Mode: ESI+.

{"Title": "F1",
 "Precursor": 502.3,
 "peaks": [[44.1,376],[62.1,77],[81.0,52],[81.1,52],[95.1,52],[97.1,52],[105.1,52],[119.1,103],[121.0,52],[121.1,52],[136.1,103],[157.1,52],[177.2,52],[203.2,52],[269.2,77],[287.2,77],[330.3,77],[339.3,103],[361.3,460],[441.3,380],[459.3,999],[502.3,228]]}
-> Tentative composition C29H44NO6+. This spectrum alone may not be enough to confirm it. Elutes at 2.9 min.

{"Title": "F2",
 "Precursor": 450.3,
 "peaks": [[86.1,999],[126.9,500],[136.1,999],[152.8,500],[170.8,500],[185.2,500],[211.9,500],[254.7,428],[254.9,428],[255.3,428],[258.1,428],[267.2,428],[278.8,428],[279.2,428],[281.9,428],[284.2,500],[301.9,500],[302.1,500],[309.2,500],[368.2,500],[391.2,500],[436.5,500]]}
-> Tentative composition C23H49NO3PS+. This ion alone may not settle the call. Elutes at 2.9 min.

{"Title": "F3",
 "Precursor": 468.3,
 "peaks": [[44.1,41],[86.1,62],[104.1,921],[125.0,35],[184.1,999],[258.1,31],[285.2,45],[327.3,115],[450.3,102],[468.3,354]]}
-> Tentative composition C23H51NO4PS+. This scan alone may not settle the call. Elutes at 3.0 min.
Chance of each structure: CCCCCCCCCCCCCCCCSCCOP(=O)([O-])OCC[N+](C)(C)C as [M+H]+, p=11% | CCCCCCCCCCCCCCCSCCCOP(=O)(O)OCC[N+](C)(C)C as [M+H]+, p=3% | none of these, p=86%

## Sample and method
Organism or sample type: Homo sapiens
Instrument: ABI Sciex 6600 TripleTOF
Study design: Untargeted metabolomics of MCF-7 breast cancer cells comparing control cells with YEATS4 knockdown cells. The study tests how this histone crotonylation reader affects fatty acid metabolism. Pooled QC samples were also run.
Sample: genotype: YEATS9 knockdown; strain: MCF-7; material: breast cancer cells; chromatography: Reversed phase; ACQUITY UPLC BEH Amide (100 x 2.1mm,1.7um); sample source: MCF-7 cell
Data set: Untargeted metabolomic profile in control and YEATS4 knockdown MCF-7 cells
